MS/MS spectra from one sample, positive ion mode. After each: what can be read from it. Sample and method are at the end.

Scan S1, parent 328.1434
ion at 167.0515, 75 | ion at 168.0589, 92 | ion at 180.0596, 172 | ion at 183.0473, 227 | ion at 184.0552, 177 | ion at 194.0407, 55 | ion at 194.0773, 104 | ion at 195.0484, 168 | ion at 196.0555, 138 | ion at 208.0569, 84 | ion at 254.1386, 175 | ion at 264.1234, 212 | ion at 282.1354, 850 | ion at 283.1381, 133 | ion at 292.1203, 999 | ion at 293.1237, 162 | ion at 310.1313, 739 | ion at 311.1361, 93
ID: Neutral losses: H2O to 310.1313, 2 H2O to 292.1203. No confident formula. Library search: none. RT 3.2 min.

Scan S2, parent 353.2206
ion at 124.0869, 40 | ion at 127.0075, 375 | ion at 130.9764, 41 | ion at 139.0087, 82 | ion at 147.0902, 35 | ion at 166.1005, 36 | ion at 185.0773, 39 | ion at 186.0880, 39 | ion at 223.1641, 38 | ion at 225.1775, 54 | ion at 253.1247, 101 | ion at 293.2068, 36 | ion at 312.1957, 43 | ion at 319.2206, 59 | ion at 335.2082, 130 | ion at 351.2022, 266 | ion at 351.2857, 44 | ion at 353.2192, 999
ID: Neutral losses: H2O to 335.2082. Tentative composition C20H30N2NaO2+. This scan alone may not settle the call. RT 4.1 min.

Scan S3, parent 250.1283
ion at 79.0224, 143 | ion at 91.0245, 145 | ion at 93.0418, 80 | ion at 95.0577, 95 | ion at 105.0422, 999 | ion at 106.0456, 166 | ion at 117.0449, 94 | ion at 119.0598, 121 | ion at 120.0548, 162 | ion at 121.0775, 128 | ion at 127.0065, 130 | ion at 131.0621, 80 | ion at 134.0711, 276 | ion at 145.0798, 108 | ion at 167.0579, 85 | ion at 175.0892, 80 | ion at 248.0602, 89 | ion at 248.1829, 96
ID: By mass alone: 134.0711 C7H8N3+, 120.0548 C6H6N3+, 119.0598 C7H7N2+, 117.0449 C7H5N2+. No confident formula. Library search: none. RT 3.7 min.

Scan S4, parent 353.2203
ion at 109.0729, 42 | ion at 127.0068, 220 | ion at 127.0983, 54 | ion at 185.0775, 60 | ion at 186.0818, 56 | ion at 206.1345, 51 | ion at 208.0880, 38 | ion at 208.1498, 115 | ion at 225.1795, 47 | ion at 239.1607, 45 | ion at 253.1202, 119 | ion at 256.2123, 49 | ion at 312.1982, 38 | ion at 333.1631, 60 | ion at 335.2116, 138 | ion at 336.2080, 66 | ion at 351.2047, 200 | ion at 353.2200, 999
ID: Tentative composition C20H30N2NaO2+. This scan alone may not settle the call. RT 4.1 min.

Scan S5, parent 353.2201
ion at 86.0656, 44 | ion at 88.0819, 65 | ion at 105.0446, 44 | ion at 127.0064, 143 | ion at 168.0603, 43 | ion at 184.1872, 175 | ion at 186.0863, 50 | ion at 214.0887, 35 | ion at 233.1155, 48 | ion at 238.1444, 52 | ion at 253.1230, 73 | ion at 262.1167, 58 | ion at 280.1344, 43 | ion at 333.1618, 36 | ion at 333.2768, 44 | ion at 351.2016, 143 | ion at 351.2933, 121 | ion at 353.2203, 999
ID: Tentative composition C20H30N2NaO2+. This scan alone may not settle the call. RT 4.1 min.

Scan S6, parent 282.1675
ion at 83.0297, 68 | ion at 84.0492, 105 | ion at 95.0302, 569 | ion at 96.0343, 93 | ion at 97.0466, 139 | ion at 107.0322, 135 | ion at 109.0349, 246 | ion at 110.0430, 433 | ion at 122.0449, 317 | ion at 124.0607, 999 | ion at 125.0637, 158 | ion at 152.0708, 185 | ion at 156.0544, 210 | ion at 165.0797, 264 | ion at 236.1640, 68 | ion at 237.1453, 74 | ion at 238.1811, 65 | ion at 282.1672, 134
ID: No confident formula. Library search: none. RT 1.7 min.

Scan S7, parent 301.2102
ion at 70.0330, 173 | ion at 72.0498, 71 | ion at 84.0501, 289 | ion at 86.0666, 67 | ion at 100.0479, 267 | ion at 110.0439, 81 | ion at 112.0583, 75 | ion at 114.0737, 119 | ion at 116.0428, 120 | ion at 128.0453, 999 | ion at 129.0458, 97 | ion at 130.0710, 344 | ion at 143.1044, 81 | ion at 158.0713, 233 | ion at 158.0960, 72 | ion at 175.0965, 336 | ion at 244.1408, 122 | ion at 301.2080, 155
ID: No confident formula. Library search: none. RT 2.1 min.

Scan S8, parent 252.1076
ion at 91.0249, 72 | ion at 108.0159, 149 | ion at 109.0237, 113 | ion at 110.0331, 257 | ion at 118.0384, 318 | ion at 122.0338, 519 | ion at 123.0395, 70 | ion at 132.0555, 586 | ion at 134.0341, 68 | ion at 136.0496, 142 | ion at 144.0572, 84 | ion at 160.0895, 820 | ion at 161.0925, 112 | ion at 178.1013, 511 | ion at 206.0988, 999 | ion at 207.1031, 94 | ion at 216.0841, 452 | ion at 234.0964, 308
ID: Neutral losses: H2O to 234.0964. By mass alone: 132.0555 C7H6N3+. No confident formula. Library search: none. RT 2.6 min.

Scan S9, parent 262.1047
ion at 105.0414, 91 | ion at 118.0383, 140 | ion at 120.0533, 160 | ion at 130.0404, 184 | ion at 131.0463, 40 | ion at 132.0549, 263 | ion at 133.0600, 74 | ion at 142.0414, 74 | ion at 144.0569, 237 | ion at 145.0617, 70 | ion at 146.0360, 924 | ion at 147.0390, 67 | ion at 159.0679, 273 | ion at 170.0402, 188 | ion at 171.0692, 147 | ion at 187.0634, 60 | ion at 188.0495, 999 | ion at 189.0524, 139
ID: Tentative composition C10H12N7O2+. This scan alone may not settle the call. RT 1.7 min.

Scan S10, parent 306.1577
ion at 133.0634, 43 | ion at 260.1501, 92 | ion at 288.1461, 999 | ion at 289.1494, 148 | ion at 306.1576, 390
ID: Neutral losses: H2O to 288.1461. Tentative formulas, best first: C12H25N3O4P+ (score 0.17, explains 55%). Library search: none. RT 2.4 min.

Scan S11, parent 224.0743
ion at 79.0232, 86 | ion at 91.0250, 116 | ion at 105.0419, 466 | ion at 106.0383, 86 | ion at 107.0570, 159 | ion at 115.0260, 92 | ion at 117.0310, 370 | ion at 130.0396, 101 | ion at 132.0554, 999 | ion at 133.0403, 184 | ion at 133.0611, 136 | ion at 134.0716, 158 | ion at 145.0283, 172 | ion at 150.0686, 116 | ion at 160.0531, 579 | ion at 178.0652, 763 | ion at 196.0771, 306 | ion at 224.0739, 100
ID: No confident formula. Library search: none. RT 2.3 min.

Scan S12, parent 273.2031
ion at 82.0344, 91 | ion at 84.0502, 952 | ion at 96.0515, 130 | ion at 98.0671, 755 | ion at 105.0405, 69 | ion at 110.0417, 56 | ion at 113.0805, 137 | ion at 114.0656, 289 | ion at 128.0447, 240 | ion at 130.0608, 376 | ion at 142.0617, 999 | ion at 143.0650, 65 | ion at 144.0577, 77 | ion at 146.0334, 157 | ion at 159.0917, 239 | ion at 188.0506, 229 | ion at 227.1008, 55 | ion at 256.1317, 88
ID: By mass alone: 114.0656 C4H8N3O+. No confident formula. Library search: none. RT 1.8 min.

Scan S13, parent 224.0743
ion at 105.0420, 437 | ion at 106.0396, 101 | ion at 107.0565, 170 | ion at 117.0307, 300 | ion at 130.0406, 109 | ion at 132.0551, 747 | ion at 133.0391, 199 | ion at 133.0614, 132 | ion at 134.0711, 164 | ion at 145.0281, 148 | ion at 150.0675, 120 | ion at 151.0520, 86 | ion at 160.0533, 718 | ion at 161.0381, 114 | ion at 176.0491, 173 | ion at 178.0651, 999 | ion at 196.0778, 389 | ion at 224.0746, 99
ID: Neutral losses: CO to 196.0778. No confident formula. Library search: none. RT 2.3 min.

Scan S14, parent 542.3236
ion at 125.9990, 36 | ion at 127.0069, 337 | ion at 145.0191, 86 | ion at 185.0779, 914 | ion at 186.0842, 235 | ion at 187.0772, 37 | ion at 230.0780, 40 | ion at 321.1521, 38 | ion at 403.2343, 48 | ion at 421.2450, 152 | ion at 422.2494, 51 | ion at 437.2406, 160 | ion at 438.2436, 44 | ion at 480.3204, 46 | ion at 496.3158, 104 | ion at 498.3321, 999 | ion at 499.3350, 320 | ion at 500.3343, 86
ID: Neutral losses: CO2 to 498.3321, CH2O2 to 496.3158. No confident formula. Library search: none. RT 3.4 min.

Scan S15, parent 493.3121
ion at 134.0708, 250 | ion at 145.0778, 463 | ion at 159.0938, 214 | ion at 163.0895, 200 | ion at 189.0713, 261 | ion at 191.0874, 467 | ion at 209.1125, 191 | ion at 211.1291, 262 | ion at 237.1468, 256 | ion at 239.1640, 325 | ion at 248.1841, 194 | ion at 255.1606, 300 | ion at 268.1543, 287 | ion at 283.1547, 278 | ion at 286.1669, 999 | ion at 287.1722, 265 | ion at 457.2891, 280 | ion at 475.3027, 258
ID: Neutral losses: 2 H2O to 457.2891. By mass alone: 134.0708 C7H8N3+. No confident formula. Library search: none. RT 3.6 min.

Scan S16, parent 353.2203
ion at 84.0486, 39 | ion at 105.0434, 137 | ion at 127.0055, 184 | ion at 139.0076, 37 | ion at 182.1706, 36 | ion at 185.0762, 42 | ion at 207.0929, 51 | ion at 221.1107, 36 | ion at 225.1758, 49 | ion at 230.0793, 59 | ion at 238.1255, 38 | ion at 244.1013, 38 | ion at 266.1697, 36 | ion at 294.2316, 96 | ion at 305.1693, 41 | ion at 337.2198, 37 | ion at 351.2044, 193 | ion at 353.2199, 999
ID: Tentative composition C20H30N2NaO2+. This scan alone may not settle the call. RT 4.0 min.

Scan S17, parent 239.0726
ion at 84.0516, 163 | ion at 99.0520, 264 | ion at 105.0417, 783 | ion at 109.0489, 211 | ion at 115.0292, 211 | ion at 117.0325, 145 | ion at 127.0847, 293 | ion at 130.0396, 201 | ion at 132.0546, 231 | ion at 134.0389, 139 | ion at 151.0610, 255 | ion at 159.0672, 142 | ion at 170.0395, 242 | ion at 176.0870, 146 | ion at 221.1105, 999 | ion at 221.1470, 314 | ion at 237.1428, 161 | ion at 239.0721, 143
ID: By mass alone: 109.0489 C3H9O4+. No confident formula. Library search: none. RT 2.8 min.

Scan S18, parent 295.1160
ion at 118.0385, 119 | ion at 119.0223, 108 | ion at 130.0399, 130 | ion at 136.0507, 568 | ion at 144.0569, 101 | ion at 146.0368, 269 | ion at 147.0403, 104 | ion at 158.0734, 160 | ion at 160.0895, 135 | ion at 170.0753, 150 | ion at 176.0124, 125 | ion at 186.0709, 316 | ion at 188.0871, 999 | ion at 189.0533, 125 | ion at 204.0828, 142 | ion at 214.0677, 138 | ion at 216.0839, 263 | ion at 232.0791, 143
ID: Probably not a sample metabolite as such: calcium adduct ion, CaC13H23N2OS+. RT 1.6 min.

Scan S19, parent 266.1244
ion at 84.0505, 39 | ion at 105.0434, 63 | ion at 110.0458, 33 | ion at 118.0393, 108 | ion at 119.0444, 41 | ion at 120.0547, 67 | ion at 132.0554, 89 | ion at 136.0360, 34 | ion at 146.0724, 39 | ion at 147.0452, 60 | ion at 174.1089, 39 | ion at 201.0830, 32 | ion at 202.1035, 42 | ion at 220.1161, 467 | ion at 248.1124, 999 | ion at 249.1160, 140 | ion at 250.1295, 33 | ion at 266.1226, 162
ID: Neutral losses: H2O to 248.1124. Tentative composition C10H20NO7+. RT 2.0 min.

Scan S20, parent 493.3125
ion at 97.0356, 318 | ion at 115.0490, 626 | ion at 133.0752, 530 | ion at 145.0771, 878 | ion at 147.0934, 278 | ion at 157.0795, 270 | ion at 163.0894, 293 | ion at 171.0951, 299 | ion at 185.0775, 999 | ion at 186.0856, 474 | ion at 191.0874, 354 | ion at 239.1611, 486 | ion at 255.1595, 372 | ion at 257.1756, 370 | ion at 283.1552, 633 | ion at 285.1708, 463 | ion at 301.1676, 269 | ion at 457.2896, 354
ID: Neutral losses: 2 H2O to 457.2896. By mass alone: 133.0752 C8H9N2+. No confident formula. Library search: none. RT 3.3 min.

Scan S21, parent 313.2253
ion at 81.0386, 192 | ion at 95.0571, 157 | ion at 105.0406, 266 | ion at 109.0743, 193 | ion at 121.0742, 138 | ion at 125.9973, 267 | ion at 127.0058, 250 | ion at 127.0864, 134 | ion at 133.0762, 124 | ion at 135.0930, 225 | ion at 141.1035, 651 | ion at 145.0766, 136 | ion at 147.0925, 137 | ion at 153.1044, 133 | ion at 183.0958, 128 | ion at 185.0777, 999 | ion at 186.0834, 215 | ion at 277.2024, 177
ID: Neutral losses: 2 H2O to 277.2024. By mass alone: 133.0762 C8H9N2+. No confident formula. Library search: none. RT 4.1 min.

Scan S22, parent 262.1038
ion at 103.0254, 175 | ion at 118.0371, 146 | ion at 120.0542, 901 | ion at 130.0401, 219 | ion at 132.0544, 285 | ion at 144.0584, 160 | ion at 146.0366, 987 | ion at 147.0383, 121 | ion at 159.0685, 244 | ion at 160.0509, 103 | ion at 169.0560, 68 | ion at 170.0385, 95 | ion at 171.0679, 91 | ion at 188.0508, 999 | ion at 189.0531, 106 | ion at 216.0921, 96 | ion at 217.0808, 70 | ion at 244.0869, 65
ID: Tentative composition C10H12N7O2+. This scan alone may not settle the call. RT 1.8 min.

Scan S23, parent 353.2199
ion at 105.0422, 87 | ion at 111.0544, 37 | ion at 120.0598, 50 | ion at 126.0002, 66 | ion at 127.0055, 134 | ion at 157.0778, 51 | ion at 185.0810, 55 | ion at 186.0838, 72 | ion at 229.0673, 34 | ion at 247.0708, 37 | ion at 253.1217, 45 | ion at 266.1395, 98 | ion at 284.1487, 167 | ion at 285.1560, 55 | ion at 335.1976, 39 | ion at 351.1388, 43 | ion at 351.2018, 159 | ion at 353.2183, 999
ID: Neutral losses: C5H8 to 285.1560. Tentative composition C20H30N2NaO2+. This scan alone may not settle the call. RT 3.8 min.

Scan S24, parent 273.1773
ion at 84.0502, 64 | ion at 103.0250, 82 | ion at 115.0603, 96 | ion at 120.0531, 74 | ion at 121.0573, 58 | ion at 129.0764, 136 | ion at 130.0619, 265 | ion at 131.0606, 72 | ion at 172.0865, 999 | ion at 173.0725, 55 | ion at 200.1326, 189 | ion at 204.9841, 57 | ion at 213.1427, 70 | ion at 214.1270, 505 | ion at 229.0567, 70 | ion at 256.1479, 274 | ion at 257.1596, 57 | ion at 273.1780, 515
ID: No confident formula. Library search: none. RT 2.0 min.

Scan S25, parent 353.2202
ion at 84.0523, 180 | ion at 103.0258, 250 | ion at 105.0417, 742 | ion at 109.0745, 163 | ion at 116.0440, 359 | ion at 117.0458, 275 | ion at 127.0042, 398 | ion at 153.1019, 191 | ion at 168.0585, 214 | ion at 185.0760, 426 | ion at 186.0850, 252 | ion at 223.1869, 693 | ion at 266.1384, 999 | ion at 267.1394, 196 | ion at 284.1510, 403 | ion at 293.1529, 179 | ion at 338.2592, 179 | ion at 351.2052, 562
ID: No confident formula. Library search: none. RT 3.9 min.

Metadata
Species: Lepiota spheniscuspora
Instrument: impact HD
Study design: Wild mushroom fruiting bodies collected at a regional mushroom festival were profiled by untargeted LC-MS/MS to catalogue their metabolites. Samples are many different species with no treatment groups; blanks and QC runs are included.
Material: mushroom fruiting body tissue
Extract: methanol
Setting: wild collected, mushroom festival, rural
Data set: Mount Pisgah Mushrooms 2019 Samples
MassIVE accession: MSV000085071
